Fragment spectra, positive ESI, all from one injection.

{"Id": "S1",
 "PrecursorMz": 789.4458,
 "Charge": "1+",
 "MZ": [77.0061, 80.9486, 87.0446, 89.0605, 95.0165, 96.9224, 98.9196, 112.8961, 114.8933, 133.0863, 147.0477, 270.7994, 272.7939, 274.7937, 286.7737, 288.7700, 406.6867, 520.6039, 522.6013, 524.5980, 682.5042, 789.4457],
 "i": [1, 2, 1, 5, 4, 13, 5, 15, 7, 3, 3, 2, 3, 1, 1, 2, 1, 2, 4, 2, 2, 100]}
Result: Tentative composition C34H70NaO18+. Another ion of the same compound would help confirm this. Retention time: 0.7 min.

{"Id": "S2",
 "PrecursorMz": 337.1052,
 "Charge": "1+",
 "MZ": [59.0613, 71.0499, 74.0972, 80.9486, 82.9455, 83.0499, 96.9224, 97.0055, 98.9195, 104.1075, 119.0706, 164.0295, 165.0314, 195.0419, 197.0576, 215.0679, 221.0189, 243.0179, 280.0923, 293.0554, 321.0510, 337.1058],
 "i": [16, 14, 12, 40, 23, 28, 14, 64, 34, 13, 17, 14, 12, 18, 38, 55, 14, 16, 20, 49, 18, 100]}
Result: Tentative composition C15H22KO6+. Another ion of the same compound would help confirm this. Retention time: 0.7 min.

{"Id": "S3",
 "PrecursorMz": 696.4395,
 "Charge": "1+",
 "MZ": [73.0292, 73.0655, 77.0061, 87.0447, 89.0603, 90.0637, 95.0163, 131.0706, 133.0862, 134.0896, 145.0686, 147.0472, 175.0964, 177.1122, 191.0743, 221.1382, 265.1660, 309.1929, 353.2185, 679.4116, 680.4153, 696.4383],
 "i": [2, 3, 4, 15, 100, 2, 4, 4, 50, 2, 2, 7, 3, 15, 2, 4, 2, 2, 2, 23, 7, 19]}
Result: Likely HO-PEG15-OH, OCCOCCOCCOCCOCCOCCOCCOCCOCCOCCOCCOCCOCCOCCOCCO (C30H62O16, [M+NH4]+). Likely class: Organooxygen compounds. Estimated probability 0.86. Retention time: 0.6 min.
Peaks:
  87.0447: C4H7O2+
  89.0603: C4H9O2+ (piece *CCOCCO)
  133.0862: C6H13O3+ (piece *CCOCCOCCO)
  177.1122: C8H17O4+ (piece *CCOCCOCCOCCO)
  221.1382: C10H21O5+ (piece *CCOCCOCCOCCOCCO)
  679.4116: C30H63O16+ (loss of NH3)
  696.4383: C30H66NO16+ (precursor)
Possible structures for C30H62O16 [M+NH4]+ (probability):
  HO-PEG15-OH, OCCOCCOCCOCCOCCOCCOCCOCCOCCOCCOCCOCCOCCOCCOCCO (86%)
  something else (14%)

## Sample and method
Organism or sample type: Homo sapiens
Preparation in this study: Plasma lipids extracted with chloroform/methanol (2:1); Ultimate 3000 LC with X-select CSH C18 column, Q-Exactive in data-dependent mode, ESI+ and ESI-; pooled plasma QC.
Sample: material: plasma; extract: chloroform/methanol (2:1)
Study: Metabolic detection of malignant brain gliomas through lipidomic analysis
